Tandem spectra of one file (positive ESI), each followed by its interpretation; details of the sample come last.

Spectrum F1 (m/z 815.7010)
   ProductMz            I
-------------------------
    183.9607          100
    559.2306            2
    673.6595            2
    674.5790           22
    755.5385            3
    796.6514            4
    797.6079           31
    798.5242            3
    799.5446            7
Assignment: Ion formula probably C47H96N2O6P+. A better scan would help confirm this. Much of the strong signal is not assigned to this ion. Observed at 25.1 min.

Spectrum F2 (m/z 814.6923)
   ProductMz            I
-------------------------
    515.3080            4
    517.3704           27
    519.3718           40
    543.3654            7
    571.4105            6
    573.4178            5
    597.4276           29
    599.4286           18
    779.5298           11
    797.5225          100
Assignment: Ion formula probably C51H92NO6+. Much of the strong signal is not assigned to this ion. Observed at 25.7 min.

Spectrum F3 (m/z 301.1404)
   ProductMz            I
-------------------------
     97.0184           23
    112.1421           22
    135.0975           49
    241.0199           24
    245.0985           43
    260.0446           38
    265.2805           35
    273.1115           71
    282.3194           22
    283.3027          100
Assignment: Ion formula C16H22NaO4+; adduct and structure open. Another ion of the same compound would help confirm this. Much of the strong signal is not assigned to this ion. Observed at 25.3 min.

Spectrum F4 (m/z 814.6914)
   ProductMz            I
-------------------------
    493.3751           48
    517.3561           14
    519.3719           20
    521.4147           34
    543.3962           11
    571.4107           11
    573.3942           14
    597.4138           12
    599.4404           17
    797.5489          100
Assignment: Ion formula probably C51H92NO6+. Much of the strong signal is not assigned to this ion. Observed at 25.8 min.

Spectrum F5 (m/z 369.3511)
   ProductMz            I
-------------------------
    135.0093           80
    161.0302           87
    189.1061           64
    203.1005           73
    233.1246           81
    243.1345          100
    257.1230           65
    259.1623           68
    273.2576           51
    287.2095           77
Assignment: Ion formula C27H45+; adduct and structure open. A better scan would help confirm this. Much of the strong signal is not assigned to this ion. Observed at 25.5 min.

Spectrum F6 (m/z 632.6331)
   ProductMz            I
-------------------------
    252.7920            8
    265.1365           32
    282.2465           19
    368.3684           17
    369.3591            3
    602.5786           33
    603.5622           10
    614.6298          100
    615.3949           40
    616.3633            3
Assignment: Ion formula probably C42H82NO2+. A better scan would help confirm this. Much of the strong signal is not assigned to this ion. Observed at 25.2 min.

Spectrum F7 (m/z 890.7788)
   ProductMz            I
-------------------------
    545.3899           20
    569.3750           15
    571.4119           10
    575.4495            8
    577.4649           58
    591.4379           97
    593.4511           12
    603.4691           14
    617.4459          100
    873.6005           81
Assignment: Ion formula probably C55H104NO7+. A better scan would help confirm this. Much of the strong signal is not assigned to this ion. Observed at 25.8 min.

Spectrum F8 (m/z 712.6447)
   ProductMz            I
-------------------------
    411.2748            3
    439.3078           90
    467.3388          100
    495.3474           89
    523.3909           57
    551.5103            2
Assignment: Ion formula C43H86NO6+; adduct and structure open. A better scan would help confirm this. Much of the strong signal is not assigned to this ion. Observed at 25.9 min.

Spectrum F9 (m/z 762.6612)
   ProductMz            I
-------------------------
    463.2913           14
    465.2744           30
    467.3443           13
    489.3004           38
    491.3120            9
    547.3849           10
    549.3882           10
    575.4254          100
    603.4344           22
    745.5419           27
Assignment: Ion formula C47H88NO6+; adduct and structure open. A better scan would help confirm this. Much of the strong signal is not assigned to this ion. Observed at 25.7 min.

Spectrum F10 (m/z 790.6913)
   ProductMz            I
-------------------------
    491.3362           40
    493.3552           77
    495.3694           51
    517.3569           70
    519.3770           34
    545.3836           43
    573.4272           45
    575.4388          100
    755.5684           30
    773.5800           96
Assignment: Ion formula C49H92NO6+; adduct and structure open. A better scan would help confirm this. Much of the strong signal is not assigned to this ion. Observed at 26.2 min.

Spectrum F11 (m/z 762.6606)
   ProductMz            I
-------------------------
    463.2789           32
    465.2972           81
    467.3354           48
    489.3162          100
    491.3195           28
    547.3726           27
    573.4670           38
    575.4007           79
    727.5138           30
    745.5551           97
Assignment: Ion formula probably C47H88NO6+. A better scan would help confirm this. Much of the strong signal is not assigned to this ion. Observed at 25.5 min.

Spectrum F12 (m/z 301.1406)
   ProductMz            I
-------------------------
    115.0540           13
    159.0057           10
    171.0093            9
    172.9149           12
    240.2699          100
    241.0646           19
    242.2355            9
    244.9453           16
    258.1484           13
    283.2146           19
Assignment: Ion formula C16H22NaO4+; adduct and structure open. Another ion of the same compound would help confirm this. Much of the strong signal is not assigned to this ion. Observed at 24.8 min.

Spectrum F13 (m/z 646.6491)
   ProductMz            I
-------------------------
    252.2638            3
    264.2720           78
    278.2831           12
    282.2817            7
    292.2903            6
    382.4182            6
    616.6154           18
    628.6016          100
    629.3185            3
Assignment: Ion formula C43H84NO2+; adduct and structure open. A better scan would help confirm this. Much of the strong signal is not assigned to this ion. Observed at 25.7 min.

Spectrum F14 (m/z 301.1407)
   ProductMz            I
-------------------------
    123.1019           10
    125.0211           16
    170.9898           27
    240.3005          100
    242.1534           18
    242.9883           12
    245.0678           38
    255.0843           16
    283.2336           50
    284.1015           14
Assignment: Ion formula C16H22NaO4+; adduct and structure open. Another ion of the same compound would help confirm this. Much of the strong signal is not assigned to this ion. Observed at 25.2 min.

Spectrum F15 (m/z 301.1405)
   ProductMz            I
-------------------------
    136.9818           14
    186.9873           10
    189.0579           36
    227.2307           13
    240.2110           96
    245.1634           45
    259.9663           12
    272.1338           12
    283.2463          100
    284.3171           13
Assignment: Ion formula probably C16H22NaO4+. A better scan would help confirm this. Much of the strong signal is not assigned to this ion. Observed at 25.9 min.

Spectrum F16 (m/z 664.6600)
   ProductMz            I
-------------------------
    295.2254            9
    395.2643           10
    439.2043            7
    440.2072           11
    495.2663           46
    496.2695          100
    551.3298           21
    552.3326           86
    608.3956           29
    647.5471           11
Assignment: Ion formula probably C43H86NO3+. Much of the strong signal is not assigned to this ion. Observed at 25.7 min.

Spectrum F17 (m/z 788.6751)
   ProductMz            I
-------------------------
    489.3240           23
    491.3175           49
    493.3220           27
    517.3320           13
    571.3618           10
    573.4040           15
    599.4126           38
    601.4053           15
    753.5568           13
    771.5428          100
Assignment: Ion formula C49H90NO6+; adduct and structure open. A better scan would help confirm this. Much of the strong signal is not assigned to this ion. Observed at 25.5 min.

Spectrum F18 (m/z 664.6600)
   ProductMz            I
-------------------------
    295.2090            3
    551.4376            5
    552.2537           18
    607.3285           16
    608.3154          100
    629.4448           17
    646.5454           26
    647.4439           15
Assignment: Ion formula probably C43H86NO3+. A better scan would help confirm this. Much of the strong signal is not assigned to this ion. Observed at 25.7 min.

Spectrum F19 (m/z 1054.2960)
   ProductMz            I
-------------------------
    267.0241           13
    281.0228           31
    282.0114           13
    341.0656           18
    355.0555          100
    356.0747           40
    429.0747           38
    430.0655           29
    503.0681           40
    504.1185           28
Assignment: Reads as siloxane background ion. A better scan would help confirm this. Estimated probability 0.93. Observed at 25.0 min.

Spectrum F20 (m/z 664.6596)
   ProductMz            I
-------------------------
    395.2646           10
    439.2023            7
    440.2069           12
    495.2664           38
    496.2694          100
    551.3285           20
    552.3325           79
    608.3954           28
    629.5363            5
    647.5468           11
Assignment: Ion formula probably C43H86NO3+. Much of the strong signal is not assigned to this ion. Observed at 25.5 min.

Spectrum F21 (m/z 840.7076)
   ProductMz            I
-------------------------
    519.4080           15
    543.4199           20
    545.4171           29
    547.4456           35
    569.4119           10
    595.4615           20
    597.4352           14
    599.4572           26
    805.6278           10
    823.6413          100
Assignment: Ion formula probably C53H94NO6+. Much of the strong signal is not assigned to this ion. Observed at 25.9 min.

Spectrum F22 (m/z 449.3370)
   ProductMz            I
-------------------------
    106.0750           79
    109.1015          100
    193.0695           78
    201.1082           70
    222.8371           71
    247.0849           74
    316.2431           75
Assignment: Ion formula probably C26H45N2O4+. A better scan would help confirm this. Observed at 25.6 min.

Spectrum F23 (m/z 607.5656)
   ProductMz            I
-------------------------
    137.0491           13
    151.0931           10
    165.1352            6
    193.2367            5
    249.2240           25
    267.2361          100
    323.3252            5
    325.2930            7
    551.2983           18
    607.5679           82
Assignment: Ion formula C39H75O4+; adduct and structure open. A better scan would help confirm this. Much of the strong signal is not assigned to this ion. Observed at 25.0 min.

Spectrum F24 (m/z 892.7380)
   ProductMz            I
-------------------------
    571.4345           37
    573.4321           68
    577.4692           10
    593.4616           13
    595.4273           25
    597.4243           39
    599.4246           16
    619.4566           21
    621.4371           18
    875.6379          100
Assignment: Ion formula probably C57H98NO6+. Much of the strong signal is not assigned to this ion. Observed at 26.1 min.

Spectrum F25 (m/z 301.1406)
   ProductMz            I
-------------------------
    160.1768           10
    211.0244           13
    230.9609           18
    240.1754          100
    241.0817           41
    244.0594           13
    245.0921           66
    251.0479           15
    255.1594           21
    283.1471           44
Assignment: Ion formula probably C16H22NaO4+. A better scan would help confirm this. Much of the strong signal is not assigned to this ion. Observed at 25.6 min.

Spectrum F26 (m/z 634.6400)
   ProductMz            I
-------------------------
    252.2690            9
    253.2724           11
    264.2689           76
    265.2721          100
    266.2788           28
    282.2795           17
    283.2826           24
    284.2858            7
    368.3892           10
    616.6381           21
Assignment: Ion formula probably C42H82NO2+. The selected precursor is its M+2 isotope peak. Observed at 25.3 min.

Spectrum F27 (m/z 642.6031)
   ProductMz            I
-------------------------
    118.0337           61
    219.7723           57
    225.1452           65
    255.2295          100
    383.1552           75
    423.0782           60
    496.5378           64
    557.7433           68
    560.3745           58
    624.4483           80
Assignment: Ion formula probably C39H80NO5+. Observed at 25.1 min.

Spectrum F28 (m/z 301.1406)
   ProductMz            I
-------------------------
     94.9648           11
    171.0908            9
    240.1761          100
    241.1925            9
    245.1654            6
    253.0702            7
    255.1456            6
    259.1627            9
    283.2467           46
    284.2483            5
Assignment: Ion formula C16H22NaO4+; adduct and structure open. Another ion of the same compound would help confirm this. Much of the strong signal is not assigned to this ion. Observed at 24.7 min.

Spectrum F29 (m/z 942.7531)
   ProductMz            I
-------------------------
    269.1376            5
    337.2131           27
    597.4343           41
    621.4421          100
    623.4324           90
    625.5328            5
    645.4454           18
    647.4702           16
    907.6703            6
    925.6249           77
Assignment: Ion formula probably C61H100NO6+. Observed at 26.1 min.

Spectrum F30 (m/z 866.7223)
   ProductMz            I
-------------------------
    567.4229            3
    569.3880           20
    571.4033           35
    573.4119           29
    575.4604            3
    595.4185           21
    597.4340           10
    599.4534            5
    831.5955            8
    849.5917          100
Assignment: Ion formula probably C55H96NO6+. Observed at 25.9 min.

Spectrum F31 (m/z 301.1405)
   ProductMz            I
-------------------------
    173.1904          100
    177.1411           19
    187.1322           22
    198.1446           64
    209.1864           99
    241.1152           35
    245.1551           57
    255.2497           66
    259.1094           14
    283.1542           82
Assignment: Ion formula probably C16H22NaO4+. A better scan would help confirm this. Much of the strong signal is not assigned to this ion. Observed at 25.8 min.

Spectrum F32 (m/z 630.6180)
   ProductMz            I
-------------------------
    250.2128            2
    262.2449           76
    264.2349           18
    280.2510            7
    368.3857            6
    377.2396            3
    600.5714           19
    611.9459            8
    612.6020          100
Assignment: Reads as inorganic or metal-containing ion. Estimated probability 0.80. Observed at 24.7 min.

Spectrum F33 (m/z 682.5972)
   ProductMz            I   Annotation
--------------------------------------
    383.3142           54  C23H43O4+
    409.3190           97 C24H43NO4+•
    411.2928            2
    549.4930            2
    577.4854          100
    665.5477           11
Assignment: Ion formula C41H80NO6+; adduct and structure open. Likely class: Glycerolipids. A better scan would help confirm this. Estimated probability 0.91. Observed at 24.7 min.

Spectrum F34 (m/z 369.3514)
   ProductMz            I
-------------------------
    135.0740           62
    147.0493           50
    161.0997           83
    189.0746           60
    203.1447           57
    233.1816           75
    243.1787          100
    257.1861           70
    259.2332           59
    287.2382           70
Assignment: Ion formula C27H45+; adduct and structure open. A better scan would help confirm this. Much of the strong signal is not assigned to this ion. Observed at 25.7 min.

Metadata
MS platform: LTQ Velos ETD
Method: LC-MS/MS lipidomics, positive mode
Run type: pooled QC
Study: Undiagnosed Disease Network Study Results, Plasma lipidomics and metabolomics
